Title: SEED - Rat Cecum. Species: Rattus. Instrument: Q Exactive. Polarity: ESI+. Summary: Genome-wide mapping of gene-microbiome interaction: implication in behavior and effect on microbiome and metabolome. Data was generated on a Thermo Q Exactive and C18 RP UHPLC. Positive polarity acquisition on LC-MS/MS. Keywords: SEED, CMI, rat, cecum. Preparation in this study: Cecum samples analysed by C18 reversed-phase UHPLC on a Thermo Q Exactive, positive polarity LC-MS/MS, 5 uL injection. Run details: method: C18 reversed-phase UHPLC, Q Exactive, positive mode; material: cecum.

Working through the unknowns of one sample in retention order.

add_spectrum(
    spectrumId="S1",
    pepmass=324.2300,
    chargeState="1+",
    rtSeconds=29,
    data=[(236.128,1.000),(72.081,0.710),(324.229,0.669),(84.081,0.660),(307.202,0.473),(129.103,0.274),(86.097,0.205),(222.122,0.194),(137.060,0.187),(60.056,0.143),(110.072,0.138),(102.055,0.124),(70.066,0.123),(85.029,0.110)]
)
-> Low-mass fragments fit 137.060 C8H9O2+, 129.103 C6H13N2O+, 102.055 C4H8NO2+, 86.097 C5H12N+, 85.029 C4H5O2+, 84.081 C5H10N+, 72.081 C4H10N+, 70.066 C4H8N+. Possible markers: 86.097 (leucine or isoleucine immonium), 84.081 (lysine or pipecolate immonium). Formula: undetermined. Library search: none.

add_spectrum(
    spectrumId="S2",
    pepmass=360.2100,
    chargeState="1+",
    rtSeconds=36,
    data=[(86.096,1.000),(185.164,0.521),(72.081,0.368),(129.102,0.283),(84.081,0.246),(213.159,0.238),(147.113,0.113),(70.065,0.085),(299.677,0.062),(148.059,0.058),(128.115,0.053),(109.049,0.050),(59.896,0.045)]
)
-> Tentative formulas, best first: C20H30N3OS+, score 0.60. If right, neutral C20H29N3OS, [M+H]+. Assuming C20H30N3OS+: assigned ions: 185.164 C10H21N2O+, 129.102 C6H13N2O+, 86.096 C5H12N+, 84.081 C5H10N+, 72.081 C4H10N+, 70.065 C4H8N+. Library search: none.

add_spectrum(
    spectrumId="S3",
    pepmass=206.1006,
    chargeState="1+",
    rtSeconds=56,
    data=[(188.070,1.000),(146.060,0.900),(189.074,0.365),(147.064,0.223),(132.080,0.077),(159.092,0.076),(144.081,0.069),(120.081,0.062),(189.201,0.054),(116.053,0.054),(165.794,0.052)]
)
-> Likely Tryptophan, NC(Cc1c[nH]c2ccccc12)C(=O)O (C11H12N2O2, [M+H]+). What was isolated is the M+1 isotope of that ion.

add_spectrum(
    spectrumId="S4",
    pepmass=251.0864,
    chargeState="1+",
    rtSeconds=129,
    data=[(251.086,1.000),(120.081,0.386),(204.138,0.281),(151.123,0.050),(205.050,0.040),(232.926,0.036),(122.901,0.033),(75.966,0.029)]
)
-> Low-mass fragments fit 120.081 C8H10N+. Possible markers: 120.081 (phenylalanine immonium). Formula: undetermined. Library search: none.

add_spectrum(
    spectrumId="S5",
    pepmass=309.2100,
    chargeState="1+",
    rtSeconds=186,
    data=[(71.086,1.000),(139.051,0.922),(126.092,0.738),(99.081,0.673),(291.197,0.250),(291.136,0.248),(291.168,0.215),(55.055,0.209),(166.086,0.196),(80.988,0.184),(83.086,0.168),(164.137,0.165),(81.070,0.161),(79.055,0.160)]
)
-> Low-mass fragments fit 99.081 C6H11O+, 83.086 C6H11+, 81.070 C6H9+, 79.055 C6H7+, 71.086 C5H11+. Formula: undetermined. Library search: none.

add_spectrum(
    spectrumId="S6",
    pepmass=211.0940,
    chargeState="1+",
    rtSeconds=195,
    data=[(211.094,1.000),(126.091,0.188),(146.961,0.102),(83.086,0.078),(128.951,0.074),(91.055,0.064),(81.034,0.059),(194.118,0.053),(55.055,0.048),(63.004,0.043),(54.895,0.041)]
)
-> Low-mass fragments fit 83.086 C6H11+, 55.055 C4H7+. Formula: undetermined. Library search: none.

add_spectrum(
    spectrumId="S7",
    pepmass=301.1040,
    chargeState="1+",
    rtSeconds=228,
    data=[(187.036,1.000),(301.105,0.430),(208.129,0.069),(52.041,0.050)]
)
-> Best ion formula, uncertain: C15H18NaO5+.
Peaks:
  301.105 precursor
  187.036 C9H8NaO3+ loss of C6H10O2

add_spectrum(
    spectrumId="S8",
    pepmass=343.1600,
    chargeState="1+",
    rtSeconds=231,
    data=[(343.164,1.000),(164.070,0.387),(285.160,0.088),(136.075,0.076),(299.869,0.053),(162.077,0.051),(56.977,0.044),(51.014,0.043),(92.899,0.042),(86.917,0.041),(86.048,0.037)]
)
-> Low-mass fragments fit 162.077 C7H8N5+, 136.075 C8H10NO+. Possible markers: 136.075 (tyrosine immonium). Formula: undetermined. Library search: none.

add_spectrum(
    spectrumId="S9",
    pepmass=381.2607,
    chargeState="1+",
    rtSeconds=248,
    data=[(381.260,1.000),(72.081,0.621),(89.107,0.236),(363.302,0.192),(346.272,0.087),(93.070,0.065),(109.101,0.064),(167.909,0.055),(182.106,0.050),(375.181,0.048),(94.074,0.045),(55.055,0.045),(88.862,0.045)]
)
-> Low-mass fragments fit 109.101 C8H13+, 93.070 C7H9+, 89.107 C4H13N2+, 72.081 C4H10N+. Formula: undetermined. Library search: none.
